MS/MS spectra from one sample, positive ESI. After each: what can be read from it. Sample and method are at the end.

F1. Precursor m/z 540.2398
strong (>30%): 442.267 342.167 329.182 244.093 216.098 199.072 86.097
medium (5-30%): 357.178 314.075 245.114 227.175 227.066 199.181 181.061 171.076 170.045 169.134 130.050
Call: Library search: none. No confident formula. Low-mass fragments fit 171.076 C7H11N2O3+, 170.045 C7H8NO4+, 169.134 C9H17N2O+, 130.050 C5H8NO3+, 86.097 C5H12N+. Often a marker: 86.097 (leucine or isoleucine immonium); isomers are possible. It comes off at 1.1 min.

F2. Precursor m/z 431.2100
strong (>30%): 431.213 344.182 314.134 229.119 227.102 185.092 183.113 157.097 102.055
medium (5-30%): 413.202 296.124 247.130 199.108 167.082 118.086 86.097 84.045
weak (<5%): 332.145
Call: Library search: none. No confident formula. Low-mass fragments fit 167.082 C8H11N2O2+, 157.097 C7H13N2O2+, 118.086 C5H12NO2+, 102.055 C4H8NO2+, 86.097 C5H12N+, 84.045 C4H6NO+. It comes off at 1.1 min.

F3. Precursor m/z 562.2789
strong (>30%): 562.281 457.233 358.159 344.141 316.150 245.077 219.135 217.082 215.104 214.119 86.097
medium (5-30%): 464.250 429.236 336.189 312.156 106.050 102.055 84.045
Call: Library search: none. No confident formula. Low-mass fragments fit 106.050 C3H8NO3+, 102.055 C4H8NO2+, 86.097 C5H12N+, 84.045 C4H6NO+. Often a marker: 86.097 (leucine or isoleucine immonium), 84.045 (glutamate or glutamine fragment); isomers are possible. It comes off at 1.1 min.

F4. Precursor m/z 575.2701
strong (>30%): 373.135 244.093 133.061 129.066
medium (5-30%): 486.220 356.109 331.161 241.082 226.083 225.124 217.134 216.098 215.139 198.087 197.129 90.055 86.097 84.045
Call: Ion formula probably C23H39N6O11+. A better scan would help confirm this. It comes off at 1.1 min.
Peak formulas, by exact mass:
  m/z 486.220 C20H32N5O9+ (loss of C3H7NO2)
  m/z 373.135 C14H21N4O8+
  m/z 356.109 C14H18N3O8+
  m/z 244.093 C9H14N3O5+
  m/z 241.082 C10H13N2O5+
  m/z 226.083 C9H12N3O4+
  m/z 225.124 C11H17N2O3+
  m/z 217.134 C13H17N2O+
  m/z 216.098 C8H14N3O4+
  m/z 215.139 C10H19N2O3+
  m/z 198.087 C8H12N3O3+
  m/z 197.129 C10H17N2O2+
  m/z 133.061 C4H9N2O3+
  m/z 129.066 C5H9N2O2+
  m/z 90.055 C3H8NO2+
  m/z 86.097 C5H12N+
  m/z 84.045 C4H6NO+

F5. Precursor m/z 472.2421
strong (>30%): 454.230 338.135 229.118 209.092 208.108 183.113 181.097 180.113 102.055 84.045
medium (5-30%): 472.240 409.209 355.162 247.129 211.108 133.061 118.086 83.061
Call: Likely formula C20H33N5O8 ([M+H]+, ion C20H34N5O8+). It comes off at 1.1 min.
Structure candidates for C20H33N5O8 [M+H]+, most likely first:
  CC(C)C(NC(=O)C(CCC(=O)O)NC(=O)C1CCCN1C(=O)C(N)CCC(N)=O)C(=O)O (in silico): 13%
  CC(C)C(NC(=O)C(CCC(=O)O)NC(=O)C(CCC(N)=O)NC(=O)C1CCCN1)C(=O)O (in silico): 3%
  something else: 84%
Peak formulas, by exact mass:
  m/z 472.240 C20H34N5O8+ precursor
  m/z 454.230 C20H32N5O7+ (loss of H2O)
  m/z 409.209 C19H29N4O6+ (loss of CH5NO2)
  m/z 355.162 C15H23N4O6+ (loss of C5H11NO2)
  m/z 338.135 C15H20N3O6+ (loss of C5H14N2O2)
  m/z 247.129 C10H19N2O5+
  m/z 229.118 C10H17N2O4+
  m/z 211.108 C10H15N2O3+
  m/z 209.092 C10H13N2O3+
  m/z 208.108 C10H14N3O2+
  m/z 183.113 C9H15N2O2+
  m/z 181.097 C9H13N2O2+
  m/z 180.113 C9H14N3O+
  m/z 133.061 C4H9N2O3+
  m/z 118.086 C5H12NO2+
  m/z 102.055 C4H8NO2+
  m/z 84.045 C4H6NO+
  m/z 83.061 C4H7N2+

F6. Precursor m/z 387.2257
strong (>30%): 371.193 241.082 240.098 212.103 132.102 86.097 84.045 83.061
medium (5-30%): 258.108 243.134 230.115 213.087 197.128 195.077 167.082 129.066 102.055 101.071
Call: Ion formula probably C17H31N4O6+. It comes off at 1.2 min.
Peak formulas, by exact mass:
  m/z 371.193 C16H27N4O6+ (loss of CH4)
  m/z 258.108 C10H16N3O5+ (loss of C7H15NO)
  m/z 243.134 C11H19N2O4+ (loss of C6H12N2O2)
  m/z 241.082 C10H13N2O5+ (loss of C7H18N2O)
  m/z 240.098 C10H14N3O4+ (loss of C7H17NO2)
  m/z 230.115 C9H16N3O4+ (loss of C8H15NO2)
  m/z 213.087 C9H13N2O4+ (loss of C8H18N2O2)
  m/z 212.103 C9H14N3O3+ (loss of C8H17NO3)
  m/z 197.128 C10H17N2O2+ (loss of C7H14N2O4)
  m/z 195.077 C9H11N2O3+ (loss of C8H20N2O3)
  m/z 167.082 C8H11N2O2+
  m/z 132.102 C6H14NO2+
  m/z 129.066 C5H9N2O2+
  m/z 102.055 C4H8NO2+
  m/z 101.071 C4H9N2O+
  m/z 86.097 C5H12N+
  m/z 84.045 C4H6NO+
  m/z 83.061 C4H7N2+

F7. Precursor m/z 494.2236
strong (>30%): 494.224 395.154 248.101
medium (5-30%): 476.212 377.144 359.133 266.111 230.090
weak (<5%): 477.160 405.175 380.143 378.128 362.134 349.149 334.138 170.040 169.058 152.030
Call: Likely formula C20H33N5O8 ([M+Na]+, ion C20H33N5NaO8+). It comes off at 1.2 min.
Peak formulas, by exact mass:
  m/z 494.224 C20H33N5NaO8+ precursor
  m/z 476.212 C20H31N5NaO7+ (loss of H2O)
  m/z 405.175 C17H26N4NaO6+ (loss of C3H7NO2)
  m/z 395.154 C15H24N4NaO7+ (loss of C5H9NO)
  m/z 378.128 C15H21N3NaO7+ (loss of C5H12N2O)
  m/z 377.144 C15H22N4NaO6+ (loss of C5H11NO2)
  m/z 359.133 C15H20N4NaO5+ (loss of C5H13NO3)
  m/z 349.149 C14H22N4NaO5+ (loss of C6H11NO3)
  m/z 266.111 C10H17N3NaO4+
  m/z 248.101 C10H15N3NaO3+
  m/z 230.090 C10H13N3NaO2+
  m/z 169.058 C5H10N2NaO3+

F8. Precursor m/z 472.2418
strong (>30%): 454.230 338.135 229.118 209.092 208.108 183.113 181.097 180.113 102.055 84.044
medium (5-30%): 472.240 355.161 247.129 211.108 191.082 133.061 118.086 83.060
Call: Likely formula C20H33N5O8 ([M+H]+, ion C20H34N5O8+). It comes off at 1.2 min.
Structure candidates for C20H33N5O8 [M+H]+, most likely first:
  CC(C)C(NC(=O)C(CCC(=O)O)NC(=O)C1CCCN1C(=O)C(N)CCC(N)=O)C(=O)O (in silico): 13%
  CC(C)C(NC(=O)C(CCC(=O)O)NC(=O)C(CCC(N)=O)NC(=O)C1CCCN1)C(=O)O (in silico): 3%
  something else: 84%
Peak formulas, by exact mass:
  m/z 472.240 C20H34N5O8+ precursor
  m/z 454.230 C20H32N5O7+ (loss of H2O)
  m/z 355.161 C15H23N4O6+ (loss of C5H11NO2)
  m/z 338.135 C15H20N3O6+ (loss of C5H14N2O2)
  m/z 247.129 C10H19N2O5+
  m/z 229.118 C10H17N2O4+
  m/z 211.108 C10H15N2O3+
  m/z 209.092 C10H13N2O3+
  m/z 208.108 C10H14N3O2+
  m/z 191.082 C10H11N2O2+
  m/z 183.113 C9H15N2O2+
  m/z 181.097 C9H13N2O2+
  m/z 180.113 C9H14N3O+
  m/z 133.061 C4H9N2O3+
  m/z 118.086 C5H12NO2+
  m/z 102.055 C4H8NO2+
  m/z 84.044 C4H6NO+
  m/z 83.060 C4H7N2+

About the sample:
Organisms in the study include: Pseudomonas, Bacillus
Acquired on: Q Exactive
Study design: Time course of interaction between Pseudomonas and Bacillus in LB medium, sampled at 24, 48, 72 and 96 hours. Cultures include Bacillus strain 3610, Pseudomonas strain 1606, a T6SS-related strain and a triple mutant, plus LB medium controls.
Medium: LB
Time: 96 hours
Project: Pseud Bac timecourse
